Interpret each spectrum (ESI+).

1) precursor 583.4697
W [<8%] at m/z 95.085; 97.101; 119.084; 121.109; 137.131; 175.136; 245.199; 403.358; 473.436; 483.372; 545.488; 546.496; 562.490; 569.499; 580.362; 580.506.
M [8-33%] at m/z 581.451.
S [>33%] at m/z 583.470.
Ion formula probably C36H64NaO4+. This ion alone may not settle the call. Elutes at 12.4 min.

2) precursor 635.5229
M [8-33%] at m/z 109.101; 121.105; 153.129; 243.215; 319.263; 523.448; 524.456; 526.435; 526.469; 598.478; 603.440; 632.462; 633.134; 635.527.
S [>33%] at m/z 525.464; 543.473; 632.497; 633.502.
Ion formula probably C39H71O6+. A better scan would help confirm this. Elutes at 12.4 min.

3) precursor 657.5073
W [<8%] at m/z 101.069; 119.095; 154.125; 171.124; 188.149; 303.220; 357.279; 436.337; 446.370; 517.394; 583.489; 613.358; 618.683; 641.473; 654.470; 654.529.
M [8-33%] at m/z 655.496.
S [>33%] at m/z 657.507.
Ion formula probably C39H70NaO6+. A better scan would help confirm this. Elutes at 12.4 min.

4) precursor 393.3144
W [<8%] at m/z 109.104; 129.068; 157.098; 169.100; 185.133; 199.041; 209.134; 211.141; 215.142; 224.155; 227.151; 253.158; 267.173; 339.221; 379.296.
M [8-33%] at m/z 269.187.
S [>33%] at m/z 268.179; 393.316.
Ion formula probably C28H41O+. A better scan would help confirm this. Confidence 0.72. Elutes at 12.4 min.
Candidates for C28H40O [M+H]+, with the chance of each: Ergosta-4,6,8(14),22-tetraen-3-one, CC(C)C(C)C=CC(C)C1CCC2=C3C=CC4=CC(=O)CCC4(C)C3CCC21C 29%; other 71%

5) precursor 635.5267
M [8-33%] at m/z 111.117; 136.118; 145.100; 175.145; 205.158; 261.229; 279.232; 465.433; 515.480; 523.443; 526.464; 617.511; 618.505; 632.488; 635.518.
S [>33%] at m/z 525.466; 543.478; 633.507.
Composition C39H71O6+; not identified further. A better scan would help confirm this. Confidence 0.90. Elutes at 12.4 min.

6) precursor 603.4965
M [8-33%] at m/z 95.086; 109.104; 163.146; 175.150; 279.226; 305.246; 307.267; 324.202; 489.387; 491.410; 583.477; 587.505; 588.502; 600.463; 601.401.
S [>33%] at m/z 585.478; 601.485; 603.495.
Ion formula probably C38H67O5+. Elutes at 12.4 min.

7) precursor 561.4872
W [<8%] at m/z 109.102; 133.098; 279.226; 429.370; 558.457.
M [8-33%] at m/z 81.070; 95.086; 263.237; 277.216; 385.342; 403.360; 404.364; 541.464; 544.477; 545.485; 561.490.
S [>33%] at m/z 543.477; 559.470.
Ion formula probably C36H65O4+. Elutes at 12.5 min.

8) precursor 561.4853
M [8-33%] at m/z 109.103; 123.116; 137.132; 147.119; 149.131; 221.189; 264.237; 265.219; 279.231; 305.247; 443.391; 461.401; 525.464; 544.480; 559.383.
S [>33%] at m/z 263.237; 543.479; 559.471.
Composition C36H65O4+; not identified further. Confidence 0.91. Elutes at 12.5 min.

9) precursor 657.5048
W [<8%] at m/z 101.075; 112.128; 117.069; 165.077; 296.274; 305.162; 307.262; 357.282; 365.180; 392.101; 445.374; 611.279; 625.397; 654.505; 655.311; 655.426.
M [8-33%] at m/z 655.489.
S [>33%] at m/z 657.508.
Ion formula probably C39H70NaO6+. A better scan would help confirm this. Elutes at 12.5 min.

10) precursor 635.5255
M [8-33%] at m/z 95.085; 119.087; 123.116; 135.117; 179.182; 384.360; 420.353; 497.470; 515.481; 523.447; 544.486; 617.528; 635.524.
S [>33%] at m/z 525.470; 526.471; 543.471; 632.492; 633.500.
Ion formula probably C39H71O6+. A better scan would help confirm this. Elutes at 12.5 min.

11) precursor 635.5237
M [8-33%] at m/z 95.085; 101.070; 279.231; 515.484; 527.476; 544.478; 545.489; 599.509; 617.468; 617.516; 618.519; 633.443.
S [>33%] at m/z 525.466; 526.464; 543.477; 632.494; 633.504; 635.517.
Ion formula probably C39H71O6+. Confidence 0.87. Elutes at 12.5 min.

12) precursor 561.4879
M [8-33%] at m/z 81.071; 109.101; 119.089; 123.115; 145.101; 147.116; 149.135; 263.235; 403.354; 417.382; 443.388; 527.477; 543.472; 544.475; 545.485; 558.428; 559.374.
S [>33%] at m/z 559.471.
Ion formula probably C36H65O4+. Elutes at 12.5 min.

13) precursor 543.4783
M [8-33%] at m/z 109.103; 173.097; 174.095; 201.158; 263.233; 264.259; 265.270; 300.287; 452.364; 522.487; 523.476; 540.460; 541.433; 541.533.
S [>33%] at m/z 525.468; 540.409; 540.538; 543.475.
Ion formula probably C36H63O3+. This ion alone may not settle the call. Much of the strong signal is not assigned to this ion. Elutes at 12.5 min.

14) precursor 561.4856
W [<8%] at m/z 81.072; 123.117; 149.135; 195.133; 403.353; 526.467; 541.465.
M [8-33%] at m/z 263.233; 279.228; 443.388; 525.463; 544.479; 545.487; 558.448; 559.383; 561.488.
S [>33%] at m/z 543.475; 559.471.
Ion formula probably C36H65O4+. Elutes at 12.5 min.

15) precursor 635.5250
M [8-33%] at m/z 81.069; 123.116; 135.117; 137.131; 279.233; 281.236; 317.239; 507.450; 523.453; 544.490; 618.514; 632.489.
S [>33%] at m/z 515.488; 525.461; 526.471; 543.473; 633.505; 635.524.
Ion formula probably C39H71O6+. A better scan would help confirm this. Confidence 0.83. Elutes at 12.5 min.

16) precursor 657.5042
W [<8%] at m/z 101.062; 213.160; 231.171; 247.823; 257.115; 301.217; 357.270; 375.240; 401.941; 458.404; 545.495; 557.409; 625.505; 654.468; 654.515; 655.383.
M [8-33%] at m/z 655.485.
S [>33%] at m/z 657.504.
Ion formula probably C39H70NaO6+. A better scan would help confirm this. Elutes at 12.5 min.

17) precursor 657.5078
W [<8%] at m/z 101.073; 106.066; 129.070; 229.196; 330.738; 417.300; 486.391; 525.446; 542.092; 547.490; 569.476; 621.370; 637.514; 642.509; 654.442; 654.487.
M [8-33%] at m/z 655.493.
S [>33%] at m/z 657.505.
Ion formula probably C39H70NaO6+. A better scan would help confirm this. Elutes at 12.5 min.

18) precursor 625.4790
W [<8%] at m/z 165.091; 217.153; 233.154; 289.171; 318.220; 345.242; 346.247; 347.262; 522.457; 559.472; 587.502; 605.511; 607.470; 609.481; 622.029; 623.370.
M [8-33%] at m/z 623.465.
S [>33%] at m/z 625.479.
Ion formula probably C38H66NaO5+. This ion alone may not settle the call. Elutes at 12.5 min.

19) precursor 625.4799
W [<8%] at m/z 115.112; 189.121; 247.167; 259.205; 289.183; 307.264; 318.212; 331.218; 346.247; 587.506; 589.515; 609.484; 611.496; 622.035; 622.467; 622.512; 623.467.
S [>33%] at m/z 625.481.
Ion formula probably C38H66NaO5+. This ion alone may not settle the call. Elutes at 12.6 min.

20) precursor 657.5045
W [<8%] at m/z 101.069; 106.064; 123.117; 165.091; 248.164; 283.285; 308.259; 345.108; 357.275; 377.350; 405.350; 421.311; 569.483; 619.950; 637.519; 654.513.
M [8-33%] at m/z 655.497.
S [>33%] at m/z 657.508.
Ion formula probably C39H70NaO6+. A better scan would help confirm this. Elutes at 12.6 min.

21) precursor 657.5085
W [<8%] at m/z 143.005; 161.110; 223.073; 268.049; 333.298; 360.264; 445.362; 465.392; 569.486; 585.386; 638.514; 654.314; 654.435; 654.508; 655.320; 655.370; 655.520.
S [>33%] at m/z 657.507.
Ion formula probably C39H70NaO6+. This ion alone may not settle the call. Elutes at 12.6 min.

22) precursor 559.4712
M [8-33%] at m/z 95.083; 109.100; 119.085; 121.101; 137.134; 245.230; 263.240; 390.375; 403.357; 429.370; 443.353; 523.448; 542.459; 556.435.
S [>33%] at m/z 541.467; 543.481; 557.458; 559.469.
Ion formula probably C36H63O4+. Elutes at 12.6 min.

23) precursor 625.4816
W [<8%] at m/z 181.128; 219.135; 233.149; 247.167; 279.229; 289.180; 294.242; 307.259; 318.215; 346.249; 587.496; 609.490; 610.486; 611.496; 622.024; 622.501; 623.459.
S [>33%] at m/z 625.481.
Ion formula probably C38H66NaO5+. This ion alone may not settle the call. Elutes at 12.6 min.

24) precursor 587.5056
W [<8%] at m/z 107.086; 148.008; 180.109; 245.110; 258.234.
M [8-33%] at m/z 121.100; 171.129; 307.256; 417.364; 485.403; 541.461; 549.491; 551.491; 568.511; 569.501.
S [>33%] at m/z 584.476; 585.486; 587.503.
Ion formula probably C38H67O4+. A better scan would help confirm this. Elutes at 12.6 min.

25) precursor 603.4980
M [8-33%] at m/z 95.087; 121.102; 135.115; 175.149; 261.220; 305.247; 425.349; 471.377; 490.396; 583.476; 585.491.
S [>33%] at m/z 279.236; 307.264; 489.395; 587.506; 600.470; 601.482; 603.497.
Ion formula probably C38H67O5+. Elutes at 12.6 min.

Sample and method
Organism or sample type: Mus musculus
Acquired on: maXis
Sample: treatment: high-fat diet; time: 5 months; health: FVB, NASH driven HCC; method: reverse phase C18, ESI positive, maXis Impact HD; antibiotics: none; strain: C57Bl/6; extract: ethanol-water (9:1); material: feces
Dataset: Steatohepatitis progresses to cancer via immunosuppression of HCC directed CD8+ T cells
